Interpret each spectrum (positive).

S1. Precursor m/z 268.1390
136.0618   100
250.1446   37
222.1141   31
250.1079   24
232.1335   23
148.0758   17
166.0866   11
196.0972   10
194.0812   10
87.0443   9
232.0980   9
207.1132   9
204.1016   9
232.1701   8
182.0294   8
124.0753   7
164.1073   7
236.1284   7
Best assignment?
Best ion formula, uncertain: C10H22NO7+. This ion alone may not settle the call. RT = 36 s

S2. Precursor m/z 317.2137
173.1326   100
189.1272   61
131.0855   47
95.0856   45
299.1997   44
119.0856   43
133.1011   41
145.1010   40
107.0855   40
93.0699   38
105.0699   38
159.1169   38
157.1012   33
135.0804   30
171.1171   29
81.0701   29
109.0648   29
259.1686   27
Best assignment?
Tentative formulas, best first: C17H33O3S+ 0.80. If C17H33O3S+: main product ions: 173.1326 C13H17+, 171.1171 C13H15+, 159.1169 C12H15+, 157.1012 C12H13+, 145.1010 C11H13+, 135.0804 C9H11O+, 133.1011 C10H13+, 131.0855 C10H11+, 119.0856 C9H11+, 109.0648 C7H9O+, 107.0855 C8H11+, 105.0699 C8H9+, 95.0856 C7H11+, 93.0699 C7H9+, 81.0701 C6H9+. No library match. RT = 226 s

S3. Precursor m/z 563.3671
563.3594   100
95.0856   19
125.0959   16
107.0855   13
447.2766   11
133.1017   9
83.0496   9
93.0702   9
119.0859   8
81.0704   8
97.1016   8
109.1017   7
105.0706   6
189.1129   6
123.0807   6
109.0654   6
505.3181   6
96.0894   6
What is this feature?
Fragments with one fitting formula: 133.1017 C10H13+, 125.0959 C8H13O+, 123.0807 C8H11O+, 119.0859 C9H11+, 109.1017 C8H13+, 109.0654 C7H9O+, 107.0855 C8H11+, 97.1016 C7H13+, 95.0856 C7H11+, 93.0702 C7H9+, 83.0496 C5H7O+, 81.0704 C6H9+. No formula scored well. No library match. RT = 307 s

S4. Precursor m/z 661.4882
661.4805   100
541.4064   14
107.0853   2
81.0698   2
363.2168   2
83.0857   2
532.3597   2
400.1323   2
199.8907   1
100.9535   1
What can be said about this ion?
Fragments with one fitting formula: 107.0853 C8H11+, 83.0857 C6H11+, 81.0698 C6H9+. No formula scored well. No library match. RT = 455 s

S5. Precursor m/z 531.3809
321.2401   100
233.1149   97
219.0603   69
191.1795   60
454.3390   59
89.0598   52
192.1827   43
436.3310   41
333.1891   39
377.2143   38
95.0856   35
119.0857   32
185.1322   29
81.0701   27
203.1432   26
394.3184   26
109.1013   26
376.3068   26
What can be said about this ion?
Fragments with one fitting formula: 119.0857 C9H11+, 109.1013 C8H13+, 95.0856 C7H11+, 89.0598 C4H9O2+, 81.0701 C6H9+. Possible markers: 89.0598 (polyethylene glycol unit). No formula scored well. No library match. RT = 455 s

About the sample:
Study organism: Homo sapiens
Acquired on: Q Exactive
Preparation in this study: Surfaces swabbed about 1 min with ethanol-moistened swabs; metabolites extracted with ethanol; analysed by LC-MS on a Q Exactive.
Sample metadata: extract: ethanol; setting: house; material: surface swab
Project: Homechem LCMS data
